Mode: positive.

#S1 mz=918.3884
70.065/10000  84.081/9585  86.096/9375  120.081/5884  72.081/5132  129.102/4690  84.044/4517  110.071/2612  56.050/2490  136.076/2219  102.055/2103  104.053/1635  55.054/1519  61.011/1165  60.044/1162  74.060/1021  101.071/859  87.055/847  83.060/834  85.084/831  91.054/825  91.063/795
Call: By mass alone: 136.076 C8H10NO+, 129.102 C6H13N2O+, 120.081 C8H10N+, 110.071 C5H8N3+, 102.055 C4H8NO2+, 101.071 C4H9N2O+, 91.054 C7H7+, 87.055 C3H7N2O+, 86.096 C5H12N+, 84.081 C5H10N+, 84.044 C4H6NO+, 83.060 C4H7N2+, 74.060 C3H8NO+, 72.081 C4H10N+, 70.065 C4H8N+, 60.044 C2H6NO+, 56.050 C3H6N+, 55.054 C4H7+. Formula: undetermined. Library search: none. Retention time: 5.3 min.

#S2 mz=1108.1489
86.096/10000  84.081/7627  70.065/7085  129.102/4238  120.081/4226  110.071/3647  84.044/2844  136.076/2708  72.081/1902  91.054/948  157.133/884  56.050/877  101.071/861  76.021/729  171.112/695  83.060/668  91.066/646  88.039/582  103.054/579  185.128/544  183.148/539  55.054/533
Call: By mass alone: 157.133 C8H17N2O+, 136.076 C8H10NO+, 129.102 C6H13N2O+, 120.081 C8H10N+, 110.071 C5H8N3+, 103.054 C8H7+, 101.071 C4H9N2O+, 91.054 C7H7+, 88.039 C3H6NO2+, 86.096 C5H12N+, 84.081 C5H10N+, 84.044 C4H6NO+, 83.060 C4H7N2+, 72.081 C4H10N+, 70.065 C4H8N+, 56.050 C3H6N+, 55.054 C4H7+. Formula: undetermined. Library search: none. Retention time: 5.4 min.

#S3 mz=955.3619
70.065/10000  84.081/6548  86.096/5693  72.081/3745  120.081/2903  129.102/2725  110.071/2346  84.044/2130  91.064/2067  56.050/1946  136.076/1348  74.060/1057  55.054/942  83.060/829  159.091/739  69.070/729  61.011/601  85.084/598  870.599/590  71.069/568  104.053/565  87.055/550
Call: By mass alone: 159.091 C10H11N2+, 136.076 C8H10NO+, 129.102 C6H13N2O+, 120.081 C8H10N+, 110.071 C5H8N3+, 87.055 C3H7N2O+, 86.096 C5H12N+, 84.081 C5H10N+, 84.044 C4H6NO+, 83.060 C4H7N2+, 74.060 C3H8NO+, 72.081 C4H10N+, 70.065 C4H8N+, 69.070 C5H9+, 56.050 C3H6N+, 55.054 C4H7+. Formula: undetermined. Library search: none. Retention time: 5.3 min.

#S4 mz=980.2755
70.065/10000 [C4H8N+]  84.081/6167 [C5H10N+]  86.096/5508 [C5H12N+]  72.081/3987 [C4H10N+]  120.081/3162 [C8H10N+]  110.071/2771  129.102/2556  84.045/1990 [C4H6NO+]  136.076/1736 [C8H10NO+]  56.050/1698 [C3H6N+]  55.055/1396 [C4H7+]  113.071/783  101.071/782  91.054/723 [C7H7+]  83.060/721  74.060/685 [C3H8NO+]  672.311/595  159.092/557  70.029/545 [C3H4NO+]  102.055/542 [C4H8NO2+]  87.056/508  108.055/489
Call: Best ion formula, uncertain: C45H51NNaO22+. Another ion of the same compound would help confirm this. Estimated probability 0.65. Retention time: 5.2 min.

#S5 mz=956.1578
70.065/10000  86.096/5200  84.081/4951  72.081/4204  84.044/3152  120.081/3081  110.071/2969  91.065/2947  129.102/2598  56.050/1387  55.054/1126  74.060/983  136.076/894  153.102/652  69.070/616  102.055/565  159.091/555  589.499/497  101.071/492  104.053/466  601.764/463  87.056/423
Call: By mass alone: 153.102 C8H13N2O+, 136.076 C8H10NO+, 129.102 C6H13N2O+, 120.081 C8H10N+, 110.071 C5H8N3+, 102.055 C4H8NO2+, 86.096 C5H12N+, 84.081 C5H10N+, 84.044 C4H6NO+, 74.060 C3H8NO+, 72.081 C4H10N+, 70.065 C4H8N+, 69.070 C5H9+, 56.050 C3H6N+, 55.054 C4H7+. Formula: undetermined. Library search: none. Retention time: 5.2 min.

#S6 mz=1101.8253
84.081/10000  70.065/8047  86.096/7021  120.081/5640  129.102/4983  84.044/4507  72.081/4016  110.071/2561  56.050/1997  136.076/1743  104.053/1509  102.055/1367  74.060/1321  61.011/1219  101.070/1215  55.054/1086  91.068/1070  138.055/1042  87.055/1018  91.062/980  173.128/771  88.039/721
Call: By mass alone: 138.055 C7H8NO2+, 136.076 C8H10NO+, 129.102 C6H13N2O+, 120.081 C8H10N+, 110.071 C5H8N3+, 102.055 C4H8NO2+, 101.070 C4H9N2O+, 88.039 C3H6NO2+, 87.055 C3H7N2O+, 86.096 C5H12N+, 84.081 C5H10N+, 84.044 C4H6NO+, 74.060 C3H8NO+, 72.081 C4H10N+, 70.065 C4H8N+, 56.050 C3H6N+, 55.054 C4H7+. Formula: undetermined. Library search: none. Retention time: 5.3 min.

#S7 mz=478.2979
75.026/10000 [C3H7S+]  478.298/9497 [precursor]  91.064/2576  460.287/2461 [C27H42NO3S+ (loss of H2O)]  92.053/1943 [C3H10NS+]  243.138/1310 [C16H19O2+]  209.132/1069 [C16H17+]  351.230/1048  157.101/884 [C12H13+]  430.292/878  197.132/859 [C15H17+]  195.117/849 [C15H15+]  81.070/839 [C6H9+]  305.226/833  107.086/798 [C8H11+]  333.219/737  369.240/671  412.840/646  105.070/628 [C8H9+]  412.284/607 [C26H38NO3+ (loss of CH6OS)]  306.737/602  134.924/598
Call: Ion C27H44NO4S+, likely [M+H]+ of C27H43NO4S; structure open. Estimated probability 0.88. Retention time: 6.0 min.
Candidates for C27H43NO4S [M+H]+, with the chance of each: CSCCNC(=O)CCC(C)C1CCC2C3C(=O)CC4CC(O)CCC4(C)C3CC(=O)C12C (in silico) 0.14 | other 0.86

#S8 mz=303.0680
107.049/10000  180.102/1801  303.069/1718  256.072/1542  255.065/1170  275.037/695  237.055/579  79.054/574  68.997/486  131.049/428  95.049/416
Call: Losses from the precursor: CH4S to 255.065. Ranked ion formulas (unconfirmed): C16H15O4S+ 0.65. The first would be C16H14O4S as [M+H]+. Under C16H15O4S+: fragment formulas: 275.037 C14H11O4S+, 255.065 C15H11O4+, 237.055 C15H9O3+, 131.049 C9H7O+, 107.049 C7H7O+, 95.049 C6H7O+, 79.054 C6H7+, 68.997 C3HO2+. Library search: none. Retention time: 5.5 min.

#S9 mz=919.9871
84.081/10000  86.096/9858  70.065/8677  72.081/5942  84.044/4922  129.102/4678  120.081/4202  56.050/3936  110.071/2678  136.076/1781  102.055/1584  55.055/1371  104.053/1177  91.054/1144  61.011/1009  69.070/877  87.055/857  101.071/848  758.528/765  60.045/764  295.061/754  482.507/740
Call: By mass alone: 136.076 C8H10NO+, 129.102 C6H13N2O+, 120.081 C8H10N+, 110.071 C5H8N3+, 102.055 C4H8NO2+, 101.071 C4H9N2O+, 91.054 C7H7+, 87.055 C3H7N2O+, 86.096 C5H12N+, 84.081 C5H10N+, 84.044 C4H6NO+, 72.081 C4H10N+, 70.065 C4H8N+, 69.070 C5H9+, 60.045 C2H6NO+, 56.050 C3H6N+, 55.055 C4H7+. Formula: undetermined. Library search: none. Retention time: 5.3 min.

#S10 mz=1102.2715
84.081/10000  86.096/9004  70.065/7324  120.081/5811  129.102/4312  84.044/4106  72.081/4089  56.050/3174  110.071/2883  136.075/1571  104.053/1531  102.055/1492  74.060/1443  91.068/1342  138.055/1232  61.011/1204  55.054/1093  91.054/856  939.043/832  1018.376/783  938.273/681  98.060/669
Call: By mass alone: 138.055 C7H8NO2+, 136.075 C8H10NO+, 129.102 C6H13N2O+, 120.081 C8H10N+, 110.071 C5H8N3+, 102.055 C4H8NO2+, 98.060 C5H8NO+, 91.054 C7H7+, 86.096 C5H12N+, 84.081 C5H10N+, 84.044 C4H6NO+, 74.060 C3H8NO+, 72.081 C4H10N+, 70.065 C4H8N+, 56.050 C3H6N+, 55.054 C4H7+. Formula: undetermined. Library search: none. Retention time: 5.3 min.

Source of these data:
Species: Mus musculus
Instrument: Q Exactive
Preparation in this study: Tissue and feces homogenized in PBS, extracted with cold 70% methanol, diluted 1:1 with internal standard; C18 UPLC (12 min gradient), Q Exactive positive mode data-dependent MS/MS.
Material: cecum
Genotype: Baat knockout
Extract: 70% methanol
Dataset: BAAT knockout mouse metabolome
Repository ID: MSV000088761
